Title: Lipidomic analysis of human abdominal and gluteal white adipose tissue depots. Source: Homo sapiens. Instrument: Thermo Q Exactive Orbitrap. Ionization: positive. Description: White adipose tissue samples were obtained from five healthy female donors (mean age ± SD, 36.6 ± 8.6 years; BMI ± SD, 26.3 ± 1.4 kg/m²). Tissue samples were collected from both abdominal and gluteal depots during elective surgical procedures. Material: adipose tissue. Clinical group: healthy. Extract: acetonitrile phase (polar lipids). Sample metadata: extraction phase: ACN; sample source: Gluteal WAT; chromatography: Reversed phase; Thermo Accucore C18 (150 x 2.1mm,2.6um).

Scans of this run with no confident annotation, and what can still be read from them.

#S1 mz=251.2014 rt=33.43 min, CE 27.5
1. 57.0708   13 = C4H9+
2. 59.0501   100 = C3H7O+
3. 83.0863   11 = C6H11+
4. 89.0604   39
5. 95.0862   12 = C7H11+
6. 98.9848   18
7. 101.0967   49 = C6H13O+
8. 117.0915   19 = C6H13O2+
9. 133.0863   11
10. 251.2015   10 = C16H27O2+ (precursor)
Annotation: Likely formula C16H26O2 ([M+H]+, ion C16H27O2+). The spectrum may be mixed.

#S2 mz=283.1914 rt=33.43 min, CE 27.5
1. 57.0707   20 = C4H9+
2. 69.0706   25 = C5H9+
3. 81.0706   30 = C6H9+
4. 83.0863   24 = C6H11+
5. 89.0604   100
6. 95.0862   34 = C7H11+
7. 96.9647   20
8. 133.0864   56
9. 135.1172   19 = C10H15+
10. 247.1698   21 = C16H23O2+
Annotation: Best ion formula, uncertain: C16H27O4+. The spectrum may be mixed.

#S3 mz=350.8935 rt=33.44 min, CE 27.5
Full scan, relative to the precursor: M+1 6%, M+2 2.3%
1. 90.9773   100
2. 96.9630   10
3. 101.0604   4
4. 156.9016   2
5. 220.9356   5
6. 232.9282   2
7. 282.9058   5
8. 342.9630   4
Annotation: Likely inorganic or metal-containing ion.

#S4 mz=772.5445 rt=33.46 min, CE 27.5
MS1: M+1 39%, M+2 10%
1. 89.0604   67 = C4H9O2+
2. 96.9643   12
3. 107.0862   17 = C8H11+
4. 121.1016   22 = C9H13+
5. 133.0863   67 = C6H13O3+
6. 135.1172   100 = C10H15+
7. 149.1178   20 = C7H17O3+
8. 177.1127   17 = C8H17O4+
9. 191.1801   14 = C14H23+
10. 239.1496   12 = C10H23O6+
Annotation: Best ion formula, uncertain: C38H78NO14+. The call may need more than this one scan.

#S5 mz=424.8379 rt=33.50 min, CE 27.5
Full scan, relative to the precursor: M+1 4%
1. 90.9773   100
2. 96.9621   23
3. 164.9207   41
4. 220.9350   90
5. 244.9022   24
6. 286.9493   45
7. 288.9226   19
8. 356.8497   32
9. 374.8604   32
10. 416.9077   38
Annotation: Likely inorganic or metal-containing ion.

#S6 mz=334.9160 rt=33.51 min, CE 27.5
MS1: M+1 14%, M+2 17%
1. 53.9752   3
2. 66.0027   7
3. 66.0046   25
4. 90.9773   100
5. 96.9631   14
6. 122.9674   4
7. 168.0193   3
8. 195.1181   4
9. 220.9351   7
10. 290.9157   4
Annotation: Likely inorganic or metal-containing ion.

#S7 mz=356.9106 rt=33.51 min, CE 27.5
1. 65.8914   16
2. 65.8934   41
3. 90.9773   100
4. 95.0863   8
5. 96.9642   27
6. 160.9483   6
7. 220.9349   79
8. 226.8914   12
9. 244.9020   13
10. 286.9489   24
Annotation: Likely inorganic or metal-containing ion. The spectrum may be mixed.

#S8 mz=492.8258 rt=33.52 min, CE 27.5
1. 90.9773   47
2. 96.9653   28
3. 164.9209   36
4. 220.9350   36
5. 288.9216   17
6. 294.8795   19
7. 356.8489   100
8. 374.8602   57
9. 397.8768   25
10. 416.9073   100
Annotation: Likely inorganic or metal-containing ion.

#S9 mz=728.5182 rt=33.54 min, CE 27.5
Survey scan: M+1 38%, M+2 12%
1. 83.0863   18 = C6H11+
2. 89.0604   67 = C4H9O2+
3. 107.0861   24 = C8H11+
4. 121.1017   24 = C9H13+
5. 133.0863   78 = C6H13O3+
6. 135.1172   100 = C10H15+
7. 149.1175   13 = C7H17O3+
8. 149.1329   12 = C11H17+
9. 177.1125   13 = C8H17O4+
10. 191.1795   21 = C14H23+
Annotation: Best ion formula, uncertain: C36H74NO13+. The call may need more than this one scan.
Structure candidates for C36H70O13 [M+NH4]+, most likely first: CCCCCCCCCC(=O)OCCOCCOCCOCCOCCOCCOCCOCCOCCOCCOC(=O)CCCCC 0.12; CCCCC(CC)C(=O)OCCOCCOCCOCCOCCOCCOCCOCCOCCOCCOC(=O)C(CC)CCCC 0.08; CCCCCCCC(=O)OCCOCCOCCOCCOCCOCCOCCOCCOCCOCCOC(=O)C(CC)CCCC 0.04; something else 0.76

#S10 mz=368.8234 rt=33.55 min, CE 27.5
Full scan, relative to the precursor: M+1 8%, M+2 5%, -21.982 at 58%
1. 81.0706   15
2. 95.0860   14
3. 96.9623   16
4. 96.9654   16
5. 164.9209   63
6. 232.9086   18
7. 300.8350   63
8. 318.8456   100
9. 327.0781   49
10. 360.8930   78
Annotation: Likely inorganic or metal-containing ion.

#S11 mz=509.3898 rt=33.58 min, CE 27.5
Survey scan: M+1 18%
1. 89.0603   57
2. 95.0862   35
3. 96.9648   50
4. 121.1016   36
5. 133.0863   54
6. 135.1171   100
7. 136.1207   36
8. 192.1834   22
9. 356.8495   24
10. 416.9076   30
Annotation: Likely formula C26H50O8 ([M+NH4]+, ion C26H54NO8+). What was isolated is the M+1 isotope of that ion.

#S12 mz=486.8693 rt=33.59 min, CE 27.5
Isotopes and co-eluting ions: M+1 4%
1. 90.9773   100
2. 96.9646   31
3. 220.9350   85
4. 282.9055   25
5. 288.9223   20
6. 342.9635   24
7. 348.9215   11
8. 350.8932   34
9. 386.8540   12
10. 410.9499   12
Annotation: Likely inorganic or metal-containing ion.

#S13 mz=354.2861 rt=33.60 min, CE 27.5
1. 59.0500   15 = C3H7O+
2. 66.0030   6
3. 66.0045   39
4. 87.0447   13 = C4H7O2+
5. 90.9773   6
6. 96.9647   15
7. 103.0760   100 = C5H11O2+
8. 119.0706   7 = C5H11O3+
9. 126.1204   4
10. 164.9207   7
Annotation: Likely formula C17H36O6 ([M+NH4]+, ion C17H40NO6+). A better scan would help confirm this.
Structure candidates for C17H36O6 [M+NH4]+, most likely first: CCCCOCCOCCOCOCCOCCOCCCC 0.38; something else 0.62

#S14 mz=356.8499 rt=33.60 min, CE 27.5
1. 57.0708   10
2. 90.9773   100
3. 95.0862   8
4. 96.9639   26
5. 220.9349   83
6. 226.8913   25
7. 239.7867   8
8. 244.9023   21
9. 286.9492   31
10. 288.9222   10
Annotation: Likely inorganic or metal-containing ion. The spectrum may be mixed.

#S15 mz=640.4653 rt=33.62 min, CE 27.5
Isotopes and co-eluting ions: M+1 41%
1. 66.0256   19
2. 83.0863   12 = C6H11+
3. 89.0604   61 = C4H9O2+
4. 107.0861   20 = C8H11+
5. 121.1016   25 = C9H13+
6. 133.0863   62 = C6H13O3+
7. 135.1172   100 = C10H15+
8. 177.1125   14 = C8H17O4+
9. 191.1800   20 = C14H23+
10. 239.1494   15 = C10H23O6+
Annotation: Best ion formula, uncertain: C32H66NO11+. The call may need more than this one scan.

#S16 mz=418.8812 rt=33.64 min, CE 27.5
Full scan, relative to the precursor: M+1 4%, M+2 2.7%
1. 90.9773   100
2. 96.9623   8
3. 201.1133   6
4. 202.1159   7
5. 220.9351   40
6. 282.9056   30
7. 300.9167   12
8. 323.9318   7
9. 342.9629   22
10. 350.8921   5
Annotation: Likely inorganic or metal-containing ion.

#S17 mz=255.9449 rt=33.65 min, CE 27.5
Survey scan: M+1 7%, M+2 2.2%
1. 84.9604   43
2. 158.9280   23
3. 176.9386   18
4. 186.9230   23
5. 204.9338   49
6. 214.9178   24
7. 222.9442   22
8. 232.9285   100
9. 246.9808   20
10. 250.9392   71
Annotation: Likely inorganic or metal-containing ion.

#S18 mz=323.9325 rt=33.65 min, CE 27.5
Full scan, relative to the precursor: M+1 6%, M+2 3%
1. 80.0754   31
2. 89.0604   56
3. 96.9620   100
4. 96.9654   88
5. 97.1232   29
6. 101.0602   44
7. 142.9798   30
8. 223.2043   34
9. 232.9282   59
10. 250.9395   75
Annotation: Likely inorganic or metal-containing ion.

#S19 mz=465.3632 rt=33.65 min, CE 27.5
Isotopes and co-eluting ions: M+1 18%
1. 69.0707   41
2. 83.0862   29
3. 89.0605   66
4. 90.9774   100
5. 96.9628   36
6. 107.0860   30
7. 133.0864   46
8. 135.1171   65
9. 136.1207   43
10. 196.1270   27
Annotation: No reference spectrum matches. No confident formula. By mass alone: 135.1171 C10H15+, 133.0864 C6H13O3+, 107.0860 C8H11+, 89.0605 C4H9O2+, 83.0862 C6H11+, 69.0707 C5H9+.

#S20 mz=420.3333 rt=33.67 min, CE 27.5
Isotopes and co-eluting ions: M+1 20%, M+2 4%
1. 83.0863   20 = C6H11+
2. 89.0604   34
3. 90.9772   25
4. 95.0861   25 = C7H11+
5. 121.1017   25 = C9H13+
6. 133.0863   28
7. 135.1172   100 = C10H15+
8. 191.1801   29 = C14H23+
9. 195.1231   58 = C8H19O5+
10. 360.8929   19
Annotation: Likely formula C22H42O6 ([M+NH4]+, ion C22H46NO6+). A better scan would help confirm this.

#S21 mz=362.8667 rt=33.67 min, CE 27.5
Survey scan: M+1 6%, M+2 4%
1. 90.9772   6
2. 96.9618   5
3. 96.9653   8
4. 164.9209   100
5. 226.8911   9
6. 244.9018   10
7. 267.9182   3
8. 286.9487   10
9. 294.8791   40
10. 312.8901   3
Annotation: Likely inorganic or metal-containing ion.

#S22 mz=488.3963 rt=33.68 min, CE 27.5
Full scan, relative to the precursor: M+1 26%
1. 57.0708   61 = C4H9+
2. 95.0862   25 = C7H11+
3. 96.9622   17
4. 96.9654   16
5. 127.1121   60 = C8H15O+
6. 145.1226   22 = C8H17O2+
7. 215.1285   14 = C11H19O4+
8. 313.2741   26 = C19H37O3+
9. 327.2536   100 = C19H35O4+
10. 453.3582   16 = C27H49O5+
Annotation: Best ion formula, uncertain: C27H54NO6+.

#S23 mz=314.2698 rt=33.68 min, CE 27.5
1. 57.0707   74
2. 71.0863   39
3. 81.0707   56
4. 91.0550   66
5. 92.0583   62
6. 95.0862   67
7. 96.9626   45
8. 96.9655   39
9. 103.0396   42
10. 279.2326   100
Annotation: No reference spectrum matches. No confident formula. Mass differences fit H2O + NH3 to 279.2326. By mass alone: 103.0396 C4H7O3+, 95.0862 C7H11+, 91.0550 C7H7+, 81.0707 C6H9+, 71.0863 C5H11+. The spectrum may be mixed.

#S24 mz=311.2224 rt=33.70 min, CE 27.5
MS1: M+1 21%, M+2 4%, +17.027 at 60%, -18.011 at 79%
1. 81.0706   69 = C6H9+
2. 83.0860   41 = C6H11+
3. 95.0862   66 = C7H11+
4. 96.9621   38
5. 96.9653   54
6. 107.0860   43 = C8H11+
7. 109.1018   54 = C8H13+
8. 119.0860   35 = C9H11+
9. 164.9210   100
10. 293.2119   66 = C18H29O3+
Annotation: Best ion formula, uncertain: C18H31O4+.

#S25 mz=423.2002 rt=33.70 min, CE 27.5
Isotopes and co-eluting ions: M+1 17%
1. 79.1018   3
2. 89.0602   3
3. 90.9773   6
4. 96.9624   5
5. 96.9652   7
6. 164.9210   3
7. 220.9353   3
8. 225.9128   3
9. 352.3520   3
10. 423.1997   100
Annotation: Composition C20H32NaO8+; not identified further. Another ion of the same compound would help confirm this.

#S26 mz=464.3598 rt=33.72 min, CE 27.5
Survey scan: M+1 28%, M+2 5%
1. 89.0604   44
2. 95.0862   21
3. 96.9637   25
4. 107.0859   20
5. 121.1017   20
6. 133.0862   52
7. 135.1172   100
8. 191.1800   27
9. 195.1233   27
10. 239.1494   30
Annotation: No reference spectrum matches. Tentative formulas, best first: C24H50NO7+ (85% of fragment height). Top candidate: [M+NH4]+ of C24H46O7. Under C24H50NO7+: fragment formulas: 239.1494 C10H23O6+, 195.1233 C8H19O5+, 191.1800 C14H23+, 135.1172 C10H15+, 121.1017 C9H13+, 107.0859 C8H11+, 95.0862 C7H11+.

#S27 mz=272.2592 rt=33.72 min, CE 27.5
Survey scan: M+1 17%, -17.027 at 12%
1. 57.0708   5 = C4H9+
2. 58.0660   8 = C3H8N+
3. 71.0863   3 = C5H11+
4. 85.1019   2 = C6H13+
5. 90.9774   4
6. 96.9627   2
7. 104.0712   18 = C4H10NO2+
8. 109.1016   2 = C8H13+
9. 254.2480   3 = C16H32NO+
10. 272.2589   100 = C16H34NO2+ (precursor)
Annotation: Likely 2-(Dodecyldimethylammonio)acetate, CCCCCCCCCCCC[N+](C)(C)CC(=O)[O-] or a close isomer (C16H33NO2, [M+H]+).
Structure candidates for C16H33NO2 [M+H]+, most likely first: 2-(Dodecyldimethylammonio)acetate, CCCCCCCCCCCC[N+](C)(C)CC(=O)[O-] 0.72; something else 0.28

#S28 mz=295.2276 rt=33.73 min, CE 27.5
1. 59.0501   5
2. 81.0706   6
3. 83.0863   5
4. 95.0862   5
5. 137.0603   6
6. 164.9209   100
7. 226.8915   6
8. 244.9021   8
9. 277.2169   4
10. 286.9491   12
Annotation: Likely formula C18H30O3 ([M+H]+, ion C18H31O3+). Some main peaks are unassigned, so the spectrum may be mixed. The spectrum may be mixed.

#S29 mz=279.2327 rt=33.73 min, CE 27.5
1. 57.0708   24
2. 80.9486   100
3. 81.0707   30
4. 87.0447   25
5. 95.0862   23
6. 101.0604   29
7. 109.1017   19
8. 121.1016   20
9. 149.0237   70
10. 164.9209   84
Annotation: Best ion formula, uncertain: C18H31O2+. The spectrum may be mixed.

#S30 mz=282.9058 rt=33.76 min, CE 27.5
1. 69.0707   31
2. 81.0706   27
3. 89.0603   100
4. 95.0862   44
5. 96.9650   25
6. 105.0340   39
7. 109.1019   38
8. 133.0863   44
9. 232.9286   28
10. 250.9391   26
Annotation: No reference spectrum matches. No confident formula. By mass alone: 81.0706 C6H9+, 69.0707 C5H9+. The spectrum may be mixed.
